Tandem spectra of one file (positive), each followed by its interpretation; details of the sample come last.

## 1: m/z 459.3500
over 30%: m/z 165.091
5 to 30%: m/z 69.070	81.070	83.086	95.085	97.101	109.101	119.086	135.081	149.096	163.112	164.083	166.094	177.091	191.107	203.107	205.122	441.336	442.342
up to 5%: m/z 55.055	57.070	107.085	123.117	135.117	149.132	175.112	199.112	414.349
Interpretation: Likely formula C29H46O4 ([M+H]+, ion C29H47O4+). Likely class: Prenol lipids. RT = 351 s.
Peak formulas, by exact mass: 69.070 C5H9+ | 81.070 C6H9+ | 83.086 C6H11+ | 95.085 C7H11+ | 97.101 C7H13+ | 109.101 C8H13+ | 119.086 C9H11+ | 123.117 C9H15+ | 135.081 C9H11O+ | 149.096 C10H13O+ | 163.112 C11H15O+ | 164.083 C10H12O2+• | 165.091 C10H13O2+ | 177.091 C11H13O2+ | 191.107 C12H15O2+ | 203.107 C13H15O2+ | 205.122 C13H17O2+ | 441.336 C29H45O3+

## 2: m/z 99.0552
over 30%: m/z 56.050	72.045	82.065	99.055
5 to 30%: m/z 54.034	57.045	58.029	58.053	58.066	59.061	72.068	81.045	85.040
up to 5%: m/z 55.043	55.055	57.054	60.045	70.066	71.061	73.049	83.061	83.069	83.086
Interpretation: Likely formula C4H6N2O ([M+H]+, ion C4H7N2O+). RT = 356 s.
Peak formulas, by exact mass: 54.034 C3H4N+ | 56.050 C3H6N+ | 57.045 C2H5N2+ | 58.029 C2H4NO+ | 60.045 C2H6NO+ | 71.061 C3H7N2+ | 72.045 C3H6NO+ | 81.045 C4H5N2+ | 85.040 C3H5N2O+ | 99.055 C4H7N2O+ (precursor)

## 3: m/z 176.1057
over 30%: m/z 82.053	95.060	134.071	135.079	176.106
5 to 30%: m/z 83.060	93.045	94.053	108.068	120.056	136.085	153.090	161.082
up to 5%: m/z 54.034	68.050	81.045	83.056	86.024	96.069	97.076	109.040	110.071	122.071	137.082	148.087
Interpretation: Tentative composition C9H15NNaO+. Another ion of the same compound would help confirm this. RT = 361 s.
Peak formulas, by exact mass: 68.050 C4H6N+ | 135.079 C7H12NaO+ | 176.106 C9H15NNaO+ (precursor)

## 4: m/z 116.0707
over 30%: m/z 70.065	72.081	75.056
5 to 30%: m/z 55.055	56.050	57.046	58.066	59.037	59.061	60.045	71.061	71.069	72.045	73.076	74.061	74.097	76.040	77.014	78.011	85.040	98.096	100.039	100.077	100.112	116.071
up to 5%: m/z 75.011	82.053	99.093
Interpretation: [M+H]+ of C5H9NO2, probably Proline, O=C(O)C1CCCN1. RT = 357 s.
Peak formulas, by exact mass: 55.055 C4H7+ | 56.050 C3H6N+ | 58.066 C3H8N+ | 60.045 C2H6NO+ | 70.065 C4H8N+ pyrrolinium (proline/pyrrolidine immonium) | 72.045 C3H6NO+ | 72.081 C4H10N+ | 74.061 C3H8NO+ | 76.040 C2H6NO2+ | 100.039 C4H6NO2+ | 116.071 C5H10NO2+ (precursor)
Possible structures for C5H9NO2 [M+H]+ (probability): Proline, O=C(O)C1CCCN1, p=0.71 | 2-(prop-1-enylamino)acetic acid, CC=CNCC(=O)O, p=0.05 | something else, p=0.24

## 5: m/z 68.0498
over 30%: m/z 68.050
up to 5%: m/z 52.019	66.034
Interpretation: Likely formula C4H5N ([M+H]+, ion C4H6N+). RT = 359 s.
Peak formulas, by exact mass: 52.019 C3H2N+ | 68.050 C4H6N+ (precursor)
Possible structures for C4H5N [M+H]+ (probability): Pyrrole, c1cc[nH]c1, p=0.12 | something else, p=0.88

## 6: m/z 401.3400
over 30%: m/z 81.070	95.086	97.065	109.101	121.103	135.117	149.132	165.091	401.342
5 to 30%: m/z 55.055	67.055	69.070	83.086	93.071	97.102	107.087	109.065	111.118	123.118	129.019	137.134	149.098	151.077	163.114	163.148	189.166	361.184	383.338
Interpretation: Likely formula C27H44O2 ([M+H]+, ion C27H45O2+). RT = 347 s.
Peak formulas, by exact mass: 55.055 C4H7+ | 67.055 C5H7+ | 69.070 C5H9+ | 81.070 C6H9+ | 83.086 C6H11+ | 93.071 C7H9+ | 95.086 C7H11+ | 97.065 C6H9O+ | 97.102 C7H13+ | 107.087 C8H11+ | 109.065 C7H9O+ | 109.101 C8H13+ | 111.118 C8H15+ | 135.117 C10H15+ | 149.132 C11H17+ | 163.148 C12H19+ | 165.091 C10H13O2+ | 401.342 C27H45O2+ (precursor)
Possible structures for C27H44O2 [M+H]+ (probability): CC(=CO)C(=O)CCC(C)C1CCC2C3CCC4CCCCC4(C)C3CCC12C, p=0.08 | Gefarnate, CC(C)=CCCC(C)=CCCC(C)=CCCC(=O)OCC=C(C)CCC=C(C)C, p=0.05 | CC(CCCC(C)C1CCC2C3CCC4C=CCCC4(C)C3CCC12C)C(=O)O (in silico), p=0.03 | something else, p=0.84

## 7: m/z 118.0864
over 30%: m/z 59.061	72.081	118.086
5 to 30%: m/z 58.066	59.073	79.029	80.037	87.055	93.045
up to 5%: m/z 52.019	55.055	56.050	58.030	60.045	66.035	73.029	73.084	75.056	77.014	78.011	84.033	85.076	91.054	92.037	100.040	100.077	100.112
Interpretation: Composition C5H12NO2+; not identified further. RT = 350 s

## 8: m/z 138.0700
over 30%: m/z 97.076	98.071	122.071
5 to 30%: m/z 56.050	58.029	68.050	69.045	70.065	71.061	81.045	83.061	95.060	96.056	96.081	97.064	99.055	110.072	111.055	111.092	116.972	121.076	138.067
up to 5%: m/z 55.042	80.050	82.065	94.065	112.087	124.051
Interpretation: Unknown. RT = 350 s

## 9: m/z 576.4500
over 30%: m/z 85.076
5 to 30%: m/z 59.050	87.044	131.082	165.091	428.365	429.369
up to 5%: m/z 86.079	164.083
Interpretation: Small ions: 87.044 C4H7O2+, 85.076 C4H9N2+, 59.050 C3H7O+. RT = 360 s

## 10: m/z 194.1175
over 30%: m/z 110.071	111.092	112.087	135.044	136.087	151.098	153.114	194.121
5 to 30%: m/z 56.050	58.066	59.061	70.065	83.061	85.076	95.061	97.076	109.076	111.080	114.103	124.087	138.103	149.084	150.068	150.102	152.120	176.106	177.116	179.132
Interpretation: Neutral losses: C3H9N to 135.044. Small ions: 85.076 C4H9N2+, 70.065 C4H8N+, 59.061 C2H7N2+, 58.066 C3H8N+, 56.050 C3H6N+. Commonly read as 70.065 (proline immonium), though other structures fit. RT = 351 s

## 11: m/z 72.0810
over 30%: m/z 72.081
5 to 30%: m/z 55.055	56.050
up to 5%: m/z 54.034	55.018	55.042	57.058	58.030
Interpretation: Likely formula C4H9N ([M+H]+, ion C4H10N+). RT = 351 s.
Peak formulas, by exact mass: 55.055 C4H7+ | 56.050 C3H6N+ | 72.081 C4H10N+ (precursor)
Possible structures for C4H9N [M+H]+ (probability): Pyrrolidine, C1CCNC1, p=0.26 | 3-Buten-1-amine, C=CCCN, p=0.08 | cyclopropyl(methanidyl)azanium, [CH2-][NH2+]C1CC1, p=0.03 | something else, p=0.63

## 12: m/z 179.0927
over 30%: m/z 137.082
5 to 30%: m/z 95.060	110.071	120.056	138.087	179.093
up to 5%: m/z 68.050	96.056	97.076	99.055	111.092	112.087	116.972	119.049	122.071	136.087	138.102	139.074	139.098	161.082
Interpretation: Likely formula C8H10N4O ([M+H]+, ion C8H11N4O+). RT = 352 s.
Peak formulas, by exact mass: 68.050 C4H6N+ | 95.060 C5H7N2+ | 96.056 C4H6N3+ | 110.071 C5H8N3+ | 120.056 C6H6N3+ | 136.087 C7H10N3+ | 137.082 C6H9N4+ | 179.093 C8H11N4O+ (precursor)

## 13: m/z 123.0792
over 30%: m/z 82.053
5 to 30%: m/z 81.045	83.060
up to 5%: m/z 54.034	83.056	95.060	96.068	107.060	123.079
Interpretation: Small ions: 83.060 C4H7N2+, 81.045 C4H5N2+. RT = 358 s

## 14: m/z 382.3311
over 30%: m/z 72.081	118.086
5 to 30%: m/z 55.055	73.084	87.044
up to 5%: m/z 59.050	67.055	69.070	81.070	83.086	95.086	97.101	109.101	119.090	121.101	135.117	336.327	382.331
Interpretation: A weak lead: FA 18:1 amide of valine, C23H43NO3, [M+H]+. RT = 347 s.
Peak formulas, by exact mass: 55.055 C4H7+ | 72.081 C4H10N+ | 83.086 C6H11+ | 87.044 C4H7O2+ | 95.086 C7H11+ | 118.086 C5H12NO2+ | 382.331 C23H44NO3+ (precursor)

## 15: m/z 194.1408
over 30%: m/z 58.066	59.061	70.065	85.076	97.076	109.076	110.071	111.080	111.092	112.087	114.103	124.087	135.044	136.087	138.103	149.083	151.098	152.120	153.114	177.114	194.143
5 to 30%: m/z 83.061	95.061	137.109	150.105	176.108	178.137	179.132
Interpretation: Formula candidates: C9H16N5+, score 0.76. The first would be C9H15N5 as [M+H]+. Under C9H16N5+: main product ions: 153.114 C7H13N4+, 151.098 C7H11N4+, 149.083 C7H9N4+, 138.103 C7H12N3+, 136.087 C7H10N3+, 124.087 C6H10N3+, 114.103 C5H12N3+, 112.087 C5H10N3+, 111.092 C6H11N2+, 110.071 C5H8N3+, 109.076 C6H9N2+, 97.076 C5H9N2+, 95.061 C5H7N2+, 85.076 C4H9N2+, 83.061 C4H7N2+, 70.065 C4H8N+, 59.061 C2H7N2+, 58.066 C3H8N+. Neutral losses: NH3 to 177.114, C2H7N to 149.083. RT = 356 s

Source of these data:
Sample origin: Mus musculus
Instrument: Q Exactive
Study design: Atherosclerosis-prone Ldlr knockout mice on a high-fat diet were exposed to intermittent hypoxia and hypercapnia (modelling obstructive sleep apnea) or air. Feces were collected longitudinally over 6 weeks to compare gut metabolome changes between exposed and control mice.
This injection: genotype: Ldlr knockout; method: RPLC positive mode Q Exactive; medium: high-fat diet; health: healthy; treatment: air (control); material: feces; time: age 10.5 weeks
Data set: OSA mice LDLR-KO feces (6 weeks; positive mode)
